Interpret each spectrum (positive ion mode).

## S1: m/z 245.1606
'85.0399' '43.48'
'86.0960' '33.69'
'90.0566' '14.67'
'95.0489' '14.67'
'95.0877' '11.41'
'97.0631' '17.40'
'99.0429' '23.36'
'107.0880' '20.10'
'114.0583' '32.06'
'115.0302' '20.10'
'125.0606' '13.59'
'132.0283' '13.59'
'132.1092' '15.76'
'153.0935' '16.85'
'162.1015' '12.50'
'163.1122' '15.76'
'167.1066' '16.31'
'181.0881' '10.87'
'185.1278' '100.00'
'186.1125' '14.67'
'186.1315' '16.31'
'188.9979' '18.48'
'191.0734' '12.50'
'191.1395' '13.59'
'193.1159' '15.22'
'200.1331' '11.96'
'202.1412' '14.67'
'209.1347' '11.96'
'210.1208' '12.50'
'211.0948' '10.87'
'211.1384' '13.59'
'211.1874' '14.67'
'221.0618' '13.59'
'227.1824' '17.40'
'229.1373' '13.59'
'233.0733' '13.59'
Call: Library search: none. No formula scored well. Fragments with one fitting formula: 90.0566 C3H8NO2+, 86.0960 C5H12N+, 85.0399 C3H5N2O+. Possible markers: 86.0960 (leucine or isoleucine immonium). RT 131 s.

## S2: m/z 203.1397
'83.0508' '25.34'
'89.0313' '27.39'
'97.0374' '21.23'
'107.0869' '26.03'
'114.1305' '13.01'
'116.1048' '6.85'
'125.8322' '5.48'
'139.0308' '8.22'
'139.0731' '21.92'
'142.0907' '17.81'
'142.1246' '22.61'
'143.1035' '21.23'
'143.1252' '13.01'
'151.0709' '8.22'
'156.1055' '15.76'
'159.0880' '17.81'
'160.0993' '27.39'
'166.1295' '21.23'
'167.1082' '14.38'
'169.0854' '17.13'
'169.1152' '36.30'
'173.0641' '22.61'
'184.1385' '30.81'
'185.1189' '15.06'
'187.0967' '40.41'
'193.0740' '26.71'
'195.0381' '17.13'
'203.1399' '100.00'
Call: Ion formula probably C9H19N2O3+. This spectrum alone may not be enough to confirm it. Much of the strong signal is not assigned to this ion. RT 143 s.

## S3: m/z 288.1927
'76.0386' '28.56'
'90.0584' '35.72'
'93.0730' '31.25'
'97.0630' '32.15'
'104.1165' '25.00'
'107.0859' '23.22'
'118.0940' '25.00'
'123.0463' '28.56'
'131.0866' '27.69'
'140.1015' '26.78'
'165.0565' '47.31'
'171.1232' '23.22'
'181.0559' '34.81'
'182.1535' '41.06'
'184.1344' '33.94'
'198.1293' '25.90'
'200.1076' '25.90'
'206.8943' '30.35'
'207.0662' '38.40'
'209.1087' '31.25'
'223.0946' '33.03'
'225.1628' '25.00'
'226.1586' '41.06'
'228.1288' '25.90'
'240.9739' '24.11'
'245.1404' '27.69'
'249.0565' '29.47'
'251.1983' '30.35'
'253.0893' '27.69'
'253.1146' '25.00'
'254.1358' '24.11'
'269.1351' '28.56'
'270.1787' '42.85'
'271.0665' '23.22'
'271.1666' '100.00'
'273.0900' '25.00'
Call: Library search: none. No formula scored well. Precursor loses NH3 to 271.1666. Fragments with one fitting formula: 104.1165 C4H14N3+, 76.0386 C2H6NO2+. RT 127 s.

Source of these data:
Organism or sample type: Homo sapiens
MS platform: maXis
Method: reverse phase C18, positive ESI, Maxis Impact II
Time: Week 11
Material: skin swab, lower back
Clinical group: healthy
Study: Lululemon clothes study
